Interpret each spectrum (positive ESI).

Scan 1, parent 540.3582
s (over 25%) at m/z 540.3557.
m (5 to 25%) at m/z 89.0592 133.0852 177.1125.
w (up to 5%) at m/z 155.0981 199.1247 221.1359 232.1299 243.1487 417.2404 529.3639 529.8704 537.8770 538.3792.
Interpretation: Best ion formula, uncertain: C28H52NaO8+. What was isolated is the M+1 isotope of that ion. Retention 7.5 min.

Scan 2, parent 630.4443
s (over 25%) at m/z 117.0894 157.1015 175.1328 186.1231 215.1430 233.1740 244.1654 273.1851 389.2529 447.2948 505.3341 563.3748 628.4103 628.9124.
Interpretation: Not annotated. Retention 7.5 min.

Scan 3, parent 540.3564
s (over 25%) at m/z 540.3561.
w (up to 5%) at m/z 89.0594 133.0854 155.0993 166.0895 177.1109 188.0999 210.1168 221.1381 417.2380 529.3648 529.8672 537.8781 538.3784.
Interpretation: Low-mass fragments fit 133.0854 C6H13O3+, 89.0594 C4H9O2+. Possible markers: 133.0854 (polyethylene glycol unit), 89.0594 (polyethylene glycol unit). Retention 7.5 min.

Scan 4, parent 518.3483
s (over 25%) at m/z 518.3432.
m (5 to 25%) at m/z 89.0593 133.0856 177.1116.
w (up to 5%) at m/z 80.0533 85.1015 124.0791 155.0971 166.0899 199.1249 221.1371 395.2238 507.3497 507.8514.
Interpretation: Low-mass fragments fit 133.0856 C6H13O3+, 89.0593 C4H9O2+, 85.1015 C6H13+. Possible markers: 133.0856 (polyethylene glycol unit), 89.0593 (polyethylene glycol unit). Retention 7.5 min.

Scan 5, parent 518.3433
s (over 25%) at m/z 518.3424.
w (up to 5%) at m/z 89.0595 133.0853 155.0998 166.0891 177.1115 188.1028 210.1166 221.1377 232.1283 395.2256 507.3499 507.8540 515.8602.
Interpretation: Low-mass fragments fit 133.0853 C6H13O3+, 89.0595 C4H9O2+. Possible markers: 133.0853 (polyethylene glycol unit), 89.0595 (polyethylene glycol unit). Ranked ion formulas (unconfirmed): C25H48N3O8+ (51% of fragment height). Retention 7.5 min.

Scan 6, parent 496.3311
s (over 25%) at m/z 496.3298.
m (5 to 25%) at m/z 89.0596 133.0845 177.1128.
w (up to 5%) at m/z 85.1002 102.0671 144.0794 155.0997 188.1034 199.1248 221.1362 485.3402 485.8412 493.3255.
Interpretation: Low-mass fragments fit 89.0596 C4H9O2+, 85.1002 C6H13+. Possible markers: 89.0596 (polyethylene glycol unit). Retention 7.5 min.

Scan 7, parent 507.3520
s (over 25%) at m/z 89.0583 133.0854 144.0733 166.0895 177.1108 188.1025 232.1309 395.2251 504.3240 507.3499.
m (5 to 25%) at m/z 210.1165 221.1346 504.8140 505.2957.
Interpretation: Low-mass fragments fit 133.0854 C6H13O3+. Possible markers: 133.0854 (polyethylene glycol unit). Retention 7.5 min.

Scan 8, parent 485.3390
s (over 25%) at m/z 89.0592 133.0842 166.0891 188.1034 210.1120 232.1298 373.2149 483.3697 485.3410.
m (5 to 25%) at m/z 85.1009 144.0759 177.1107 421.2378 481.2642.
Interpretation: Low-mass fragments fit 144.0759 C5H10N3O2+, 89.0592 C4H9O2+, 85.1009 C6H13+. Possible markers: 89.0592 (polyethylene glycol unit). Retention 7.5 min.

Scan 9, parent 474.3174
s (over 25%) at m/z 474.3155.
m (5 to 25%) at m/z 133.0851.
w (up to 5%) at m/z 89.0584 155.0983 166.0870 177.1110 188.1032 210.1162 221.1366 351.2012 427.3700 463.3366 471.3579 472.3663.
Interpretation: Not annotated. Retention 7.6 min.

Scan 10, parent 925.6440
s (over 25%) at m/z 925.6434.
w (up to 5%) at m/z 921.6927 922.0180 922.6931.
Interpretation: Best ion formula, uncertain: C46H94NaO16+. Another ion of the same compound would help confirm this. Retention 7.6 min.

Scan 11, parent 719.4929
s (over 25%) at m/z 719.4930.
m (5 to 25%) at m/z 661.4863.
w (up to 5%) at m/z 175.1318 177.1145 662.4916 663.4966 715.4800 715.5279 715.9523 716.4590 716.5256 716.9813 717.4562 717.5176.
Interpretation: Ranked ion formulas (unconfirmed): C38H71O12+ (40% of fragment height). Retention 7.6 min.

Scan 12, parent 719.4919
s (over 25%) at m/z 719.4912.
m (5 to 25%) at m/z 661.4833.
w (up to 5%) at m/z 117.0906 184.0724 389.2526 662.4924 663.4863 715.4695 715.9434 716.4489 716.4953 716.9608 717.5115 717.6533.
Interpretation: Low-mass fragments fit 117.0906 C6H13O2+. Retention 7.6 min.

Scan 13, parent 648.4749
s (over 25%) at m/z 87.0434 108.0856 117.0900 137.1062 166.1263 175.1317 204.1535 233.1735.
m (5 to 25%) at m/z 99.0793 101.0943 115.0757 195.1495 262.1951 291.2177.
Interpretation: Low-mass fragments fit 137.1062 C8H13N2+, 115.0757 C6H11O2+, 87.0434 C4H7O2+. Retention 7.7 min.

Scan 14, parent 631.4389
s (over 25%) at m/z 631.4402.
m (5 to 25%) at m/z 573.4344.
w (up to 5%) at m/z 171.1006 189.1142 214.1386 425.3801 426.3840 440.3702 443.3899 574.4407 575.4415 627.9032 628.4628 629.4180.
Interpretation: [M+Na]+ of C32H64O10; a weak lead is CCCCCCCCCCCCCCCCOCCOCCOCCOCCOCCOCCOCCOCC(=O)O or something close to it. This scan alone may not settle the call. Retention 7.7 min.
Ranked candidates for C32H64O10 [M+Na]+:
- CCCCCCCCCCCCCCCCOCCOCCOCCOCCOCCOCCOCCOCC(=O)O, p=0.65
- none of these, p=0.35

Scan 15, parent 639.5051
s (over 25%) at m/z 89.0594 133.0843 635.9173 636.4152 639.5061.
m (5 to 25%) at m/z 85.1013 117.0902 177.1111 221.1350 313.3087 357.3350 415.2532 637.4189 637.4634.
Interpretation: Low-mass fragments fit 89.0594 C4H9O2+, 85.1013 C6H13+. Possible markers: 89.0594 (polyethylene glycol unit). Retention 7.7 min.
